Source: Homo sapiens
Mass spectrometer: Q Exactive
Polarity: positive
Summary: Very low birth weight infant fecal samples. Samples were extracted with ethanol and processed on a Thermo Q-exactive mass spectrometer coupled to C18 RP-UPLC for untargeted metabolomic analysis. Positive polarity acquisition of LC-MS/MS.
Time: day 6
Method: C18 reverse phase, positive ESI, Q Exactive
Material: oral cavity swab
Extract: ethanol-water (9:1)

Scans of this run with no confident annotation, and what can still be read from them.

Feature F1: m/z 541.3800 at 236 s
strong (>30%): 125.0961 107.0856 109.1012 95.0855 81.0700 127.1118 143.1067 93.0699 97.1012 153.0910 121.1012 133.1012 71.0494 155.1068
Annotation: Small ions: 109.1012 C8H13+, 107.0856 C8H11+, 97.1012 C7H13+, 95.0855 C7H11+, 93.0699 C7H9+, 81.0700 C6H9+.

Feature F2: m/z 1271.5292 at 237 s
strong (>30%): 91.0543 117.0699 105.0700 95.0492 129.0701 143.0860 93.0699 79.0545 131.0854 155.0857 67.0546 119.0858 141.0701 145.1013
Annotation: Small ions: 155.0857 C12H11+, 145.1013 C11H13+, 143.0860 C11H11+, 141.0701 C11H9+, 131.0854 C10H11+, 129.0701 C10H9+, 119.0858 C9H11+, 117.0699 C9H9+, 105.0700 C8H9+, 93.0699 C7H9+, 91.0543 C7H7+, 79.0545 C6H7+, 67.0546 C5H7+. Commonly read as 91.0543 (benzyl or tropylium), though other structures fit.

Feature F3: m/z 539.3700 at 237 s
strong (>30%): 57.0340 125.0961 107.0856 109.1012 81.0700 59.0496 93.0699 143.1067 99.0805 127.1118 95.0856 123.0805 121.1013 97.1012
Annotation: Small ions: 109.1012 C8H13+, 107.0856 C8H11+, 97.1012 C7H13+, 95.0856 C7H11+, 93.0699 C7H9+, 81.0700 C6H9+, 59.0496 C3H7O+, 57.0340 C3H5O+. Candidate ion formulas, none certain: C27H56O8P+ 0.19; C34H51O5+ 0.11; C29H51N2O7+ 0.10.

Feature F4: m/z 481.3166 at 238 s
strong (>30%): 481.3184 [C27H45O7+ (precursor)]
medium (5-30%): 95.0856 [C7H11+] 125.0962 81.0700 [C6H9+] 107.0855 [C8H11+] 93.0700 [C7H9+] 133.1013 109.1013 [C8H13+] 183.1018 [C10H15O3+] 121.1012 99.0805 [C6H11O+] 123.0806 99.0440 [C5H7O2+] 71.0859 [C5H11+]
Annotation: Composition C27H45O7+; not identified further. This scan alone may not settle the call.

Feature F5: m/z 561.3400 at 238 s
strong (>30%): 227.1279 [C12H19O4+] 125.0962 561.3423 [C30H50NaO8+ (precursor)] 97.1012 [C7H13+] 245.1380 [C12H21O5+] 95.0856 [C7H11+] 189.1122 [C9H17O4+] 81.0700 [C6H9+] 107.0856 [C8H11+] 109.1013 [C8H13+] 99.0805 [C6H11O+] 93.0700 [C7H9+] 67.0546 [C5H7+] 83.0857 [C6H11+]
Annotation: Likely formula C30H50O8 ([M+Na]+, ion C30H50NaO8+). This scan alone may not settle the call.

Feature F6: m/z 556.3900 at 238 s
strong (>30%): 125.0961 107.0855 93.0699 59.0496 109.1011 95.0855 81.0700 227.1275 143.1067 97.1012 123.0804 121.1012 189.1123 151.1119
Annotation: Small ions: 109.1011 C8H13+, 107.0855 C8H11+, 97.1012 C7H13+, 95.0855 C7H11+, 93.0699 C7H9+, 81.0700 C6H9+, 59.0496 C3H7O+.

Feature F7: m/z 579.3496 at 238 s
strong (>30%): 579.3522 [C30H52NaO9+ (precursor)] 125.0961 81.0701 [C6H9+] 95.0856 [C7H11+]
medium (5-30%): 227.1275 [C12H19O4+] 107.0856 [C8H11+] 93.0699 [C7H9+] 109.1014 [C8H13+] 121.1010 133.1012 97.1014 [C7H13+] 151.1119 [C10H15O+] 99.0441 [C5H7O2+] 111.0806 [C7H11O+]
Annotation: Ion formula probably C30H52NaO9+. This ion alone may not settle the call.

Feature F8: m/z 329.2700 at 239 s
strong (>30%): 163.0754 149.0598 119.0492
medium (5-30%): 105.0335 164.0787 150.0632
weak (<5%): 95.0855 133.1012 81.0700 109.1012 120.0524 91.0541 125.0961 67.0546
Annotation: Candidate ion formulas, none certain: C19H37O4+ 0.23.

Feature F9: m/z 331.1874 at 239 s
strong (>30%): 149.0598 [C9H9O2+ (loss of C9H19NaO2)] 331.1879 [C18H28NaO4+ (precursor)]
medium (5-30%): 164.0788 163.0755 [C10H11O2+ (loss of C8H17NaO2)] 105.0335 [C7H5O+] 150.0632 155.1067 [C9H15O2+ (loss of C9H13NaO2)]
weak (<5%): 119.0492 [C8H7O+] 95.0856 120.0525 81.0700 93.0699 109.1012
Annotation: [M+Na]+ of C18H28O4; best candidate, uncertain: 2-(2-heptoxyethoxy)ethyl benzoate, CCCCCCCOCCOCCOC(=O)c1ccccc1.
Chance of each structure for C18H28O4 [M+Na]+: 2-(2-heptoxyethoxy)ethyl benzoate, CCCCCCCOCCOCCOC(=O)c1ccccc1: 0.55; something else: 0.45

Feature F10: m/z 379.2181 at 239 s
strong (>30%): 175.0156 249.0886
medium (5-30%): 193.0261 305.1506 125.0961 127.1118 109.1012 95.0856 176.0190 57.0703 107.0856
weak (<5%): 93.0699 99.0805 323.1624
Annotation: Small ions: 109.1012 C8H13+, 107.0856 C8H11+, 95.0856 C7H11+, 57.0703 C4H9+.

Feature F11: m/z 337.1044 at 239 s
strong (>30%): 337.1044 [C18H18NaO5+ (precursor)]
medium (5-30%): 93.0699 [C7H9+] 81.0700 [C6H9+] 95.0855 [C7H11+] 71.0858 [C5H11+] 107.0855 [C8H11+] 109.1012 [C8H13+] 99.0805 [C6H11O+] 123.0804 151.1117 [C10H15O+ (loss of C8H3NaO4)] 319.2268 91.0543 [C7H7+] 133.1013
weak (<5%): 125.0962
Annotation: Likely formula C18H18O5 ([M+Na]+, ion C18H18NaO5+).

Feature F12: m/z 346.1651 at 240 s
strong (>30%): 163.0755 [C10H11O2+ (loss of C9H13NO3)] 149.0598 [C9H9O2+ (loss of C10H15NO3)]
medium (5-30%): 119.0492 [C8H7O+] 164.0788 150.0632 105.0335 [C7H5O+]
weak (<5%): 95.0855 81.0700 97.1012 109.1013 69.0702 83.0857 93.0699 121.1012
Annotation: Tentatively 2-(2-benzoyloxyethoxy)ethyl 4-methylbenzoate, Cc1ccc(C(=O)OCCOCCOC(=O)c2ccccc2)cc1 or a related isomer (C19H20O5, [M+NH4]+). Class: Benzene and substituted derivatives.
Chance of each structure for C19H20O5 [M+NH4]+: 2-(2-benzoyloxyethoxy)ethyl 4-methylbenzoate, Cc1ccc(C(=O)OCCOCCOC(=O)c2ccccc2)cc1: 0.39; Cc1cccc(C(=O)OCCOCCOC(=O)c2ccccc2)c1 (in silico): 0.04; something else: 0.57

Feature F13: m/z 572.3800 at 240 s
strong (>30%): 59.0496 [C3H7O+] 109.1012 [C8H13+] 125.0961 127.1118 [C8H15O+] 107.0855 [C8H11+] 123.0804 209.1537 [C13H21O2+] 93.0699 [C7H9+] 95.0855 [C7H11+] 151.1118 [C10H15O+] 227.1279 [C12H19O4+] 81.0701 [C6H9+]
medium (5-30%): 133.1012 97.1013 [C7H13+]
Annotation: Ion formula probably C30H54NO9+. This ion alone may not settle the call.

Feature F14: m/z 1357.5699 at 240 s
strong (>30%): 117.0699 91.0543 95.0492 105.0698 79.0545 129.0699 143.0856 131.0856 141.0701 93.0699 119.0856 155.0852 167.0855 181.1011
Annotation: Small ions: 155.0852 C12H11+, 143.0856 C11H11+, 141.0701 C11H9+, 131.0856 C10H11+, 129.0699 C10H9+, 119.0856 C9H11+, 117.0699 C9H9+, 105.0698 C8H9+, 93.0699 C7H9+, 91.0543 C7H7+, 79.0545 C6H7+. Commonly read as 91.0543 (benzyl or tropylium), though other structures fit.

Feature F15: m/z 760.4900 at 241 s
strong (>30%): 227.1279 [C12H19O4+] 125.0961 189.1121 [C9H17O4+] 97.1012 [C7H13+]
medium (5-30%): 391.2461 [C23H35O5+] 415.2329 [C21H35O8+] 293.2102 [C18H29O3+] 399.2375 [C21H35O7+] 397.2221 [C21H33O7+] 107.0855 [C8H11+] 95.0855 [C7H11+] 109.1011 [C8H13+] 184.0734 [C9H12O4+•] 123.0805
Annotation: Ion formula probably C39H70NO13+. This scan alone may not settle the call.

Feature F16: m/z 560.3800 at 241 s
strong (>30%): 227.1279 [C12H19O4+] 281.2107 [C17H29O3+] 125.0961 245.1381 [C12H21O5+] 97.1012 [C7H13+] 189.1122 [C9H17O4+]
medium (5-30%): 263.2004 [C17H27O2+] 81.0700 [C6H9+] 107.0856 [C8H11+] 109.1012 [C8H13+] 95.0855 [C7H11+] 67.0545 [C5H7+] 83.0856 [C6H11+] 151.1117 [C10H15O+]
Annotation: Ion formula probably C29H54NO9+. This scan alone may not settle the call.

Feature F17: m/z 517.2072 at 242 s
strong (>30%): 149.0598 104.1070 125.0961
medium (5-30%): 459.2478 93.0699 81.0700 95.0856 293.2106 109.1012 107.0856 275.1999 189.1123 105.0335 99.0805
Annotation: Small ions: 109.1012 C8H13+, 107.0856 C8H11+, 104.1070 C5H14NO+, 95.0856 C7H11+, 93.0699 C7H9+, 81.0700 C6H9+. Commonly read as 104.1070 (choline), though other structures fit.

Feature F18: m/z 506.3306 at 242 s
strong (>30%): 213.1122 [C11H17O4+] 99.0805 [C6H11O+] 83.0857 [C6H11+] 125.0961 471.2944 [C25H43O8+ (loss of H2O + NH3)] 71.0859 [C5H11+] 175.0968 [C8H15O4+] 231.1225 [C11H19O5+] 111.0805 [C7H11O+]
medium (5-30%): 95.0855 [C7H11+] 97.1012 [C7H13+] 107.0855 [C8H11+] 227.1278 [C12H19O4+] 109.1012 [C8H13+]
Annotation: Ion formula probably C25H48NO9+.

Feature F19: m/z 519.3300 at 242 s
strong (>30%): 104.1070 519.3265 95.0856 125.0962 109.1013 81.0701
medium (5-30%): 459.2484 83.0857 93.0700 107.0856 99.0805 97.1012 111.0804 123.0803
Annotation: Small ions: 109.1013 C8H13+, 107.0856 C8H11+, 104.1070 C5H14NO+, 97.1012 C7H13+, 95.0856 C7H11+, 93.0700 C7H9+, 83.0857 C6H11+, 81.0701 C6H9+. Commonly read as 104.1070 (choline), though other structures fit.

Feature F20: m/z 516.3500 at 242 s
strong (>30%): 149.0598 [C9H9O2+] 81.0700 [C6H9+] 93.0699 [C7H9+] 95.0855 [C7H11+] 125.0961 109.1012 [C8H13+] 107.0856 [C8H11+] 293.2111 [C18H29O3+] 111.0805 [C7H11O+] 123.0804 95.0490 [C6H7O+] 121.1011 99.0804 [C6H11O+] 99.0440 [C5H7O2+]
Annotation: Ion formula probably C27H50NO8+. This ion alone may not settle the call.

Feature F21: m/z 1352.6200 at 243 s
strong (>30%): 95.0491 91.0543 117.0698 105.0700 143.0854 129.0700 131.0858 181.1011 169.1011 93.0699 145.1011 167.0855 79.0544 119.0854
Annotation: Small ions: 169.1011 C13H13+, 145.1011 C11H13+, 143.0854 C11H11+, 131.0858 C10H11+, 129.0700 C10H9+, 119.0854 C9H11+, 117.0698 C9H9+, 105.0700 C8H9+, 93.0699 C7H9+, 91.0543 C7H7+, 79.0544 C6H7+. Commonly read as 91.0543 (benzyl or tropylium), though other structures fit.

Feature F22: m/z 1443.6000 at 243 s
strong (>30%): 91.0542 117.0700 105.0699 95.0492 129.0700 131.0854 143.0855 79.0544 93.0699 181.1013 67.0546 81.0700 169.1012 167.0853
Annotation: Small ions: 169.1012 C13H13+, 143.0855 C11H11+, 131.0854 C10H11+, 129.0700 C10H9+, 117.0700 C9H9+, 105.0699 C8H9+, 93.0699 C7H9+, 91.0542 C7H7+, 81.0700 C6H9+, 79.0544 C6H7+, 67.0546 C5H7+. Commonly read as 91.0542 (benzyl or tropylium), though other structures fit.

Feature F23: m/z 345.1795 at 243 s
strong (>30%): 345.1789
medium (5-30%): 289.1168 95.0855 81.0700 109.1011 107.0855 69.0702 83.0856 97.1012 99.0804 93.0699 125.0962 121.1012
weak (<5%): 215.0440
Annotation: Mass differences fit C4H8 to 289.1168. Small ions: 109.1011 C8H13+, 107.0855 C8H11+, 97.1012 C7H13+, 95.0855 C7H11+, 93.0699 C7H9+, 83.0856 C6H11+, 81.0700 C6H9+, 69.0702 C5H9+. Candidate ion formulas, none certain: C19H25N2O4+ 0.25.

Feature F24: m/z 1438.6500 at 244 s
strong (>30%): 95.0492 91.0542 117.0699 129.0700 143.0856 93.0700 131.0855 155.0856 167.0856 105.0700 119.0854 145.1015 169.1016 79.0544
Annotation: Small ions: 169.1016 C13H13+, 155.0856 C12H11+, 145.1015 C11H13+, 143.0856 C11H11+, 131.0855 C10H11+, 129.0700 C10H9+, 119.0854 C9H11+, 117.0699 C9H9+, 105.0700 C8H9+, 93.0700 C7H9+, 91.0542 C7H7+, 79.0544 C6H7+. Commonly read as 91.0542 (benzyl or tropylium), though other structures fit.

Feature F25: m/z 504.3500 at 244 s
strong (>30%): 227.1279 [C12H19O4+] 125.0962 245.1382 [C12H21O5+] 97.1013 [C7H13+] 189.1124 [C9H17O4+] 109.1013 [C8H13+] 95.0855 [C7H11+] 81.0701 [C6H9+] 469.3167 [C26H45O7+ (loss of H2O + NH3)] 107.0856 [C8H11+] 83.0857 [C6H11+] 99.0804 [C6H11O+] 111.0805 [C7H11O+] 95.0491 [C6H7O+]
Annotation: Ion formula probably C26H50NO8+.

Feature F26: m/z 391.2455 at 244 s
strong (>30%): 391.2460 [C21H36NaO5+ (precursor)]
medium (5-30%): 149.0235 [C8H5O3+] 95.0856 [C7H11+] 81.0701 [C6H9+] 71.0859 [C5H11+] 109.1013 [C8H13+]
weak (<5%): 107.0855 [C8H11+] 125.0960 99.0804 [C6H11O+] 121.1013 93.0699 [C7H9+] 57.0704 [C4H9+] 249.1458 [C13H22NaO3+ (loss of C8H14O2)] 133.1012
Annotation: Likely formula C21H36O5 ([M+Na]+, ion C21H36NaO5+).

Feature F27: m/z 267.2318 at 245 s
strong (>30%): 81.0700 [C6H9+ (loss of C11H22O2)] 95.0856 [C7H11+ (loss of C10H20O2)] 98.9842 71.0858 [C5H11+ (loss of C12H20O2)] 69.0702 [C5H9+ (loss of C12H22O2)] 109.1012 [C8H13+ (loss of C9H18O2)] 203.1796 [C15H23+ (loss of C2H8O2)] 133.1012 99.0805 [C6H11O+ (loss of C11H20O)] 67.0546 [C5H7+] 221.1902 [C15H25O+ (loss of C2H6O)] 249.1849 119.0856 [C9H11+ (loss of C8H20O2)] 83.0857 [C6H11+ (loss of C11H20O2)]
Annotation: Likely formula C17H30O2 ([M+H]+, ion C17H31O2+).

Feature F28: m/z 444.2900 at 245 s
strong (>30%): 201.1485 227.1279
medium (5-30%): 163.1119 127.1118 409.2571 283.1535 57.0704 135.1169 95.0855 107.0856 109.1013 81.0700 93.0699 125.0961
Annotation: Small ions: 135.1169 C10H15+, 109.1013 C8H13+, 107.0856 C8H11+, 95.0855 C7H11+, 93.0699 C7H9+, 81.0700 C6H9+, 57.0704 C4H9+.

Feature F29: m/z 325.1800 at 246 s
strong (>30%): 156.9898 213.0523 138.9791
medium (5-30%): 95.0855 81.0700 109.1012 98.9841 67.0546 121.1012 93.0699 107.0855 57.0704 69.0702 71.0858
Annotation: Likely metal adduct ion.
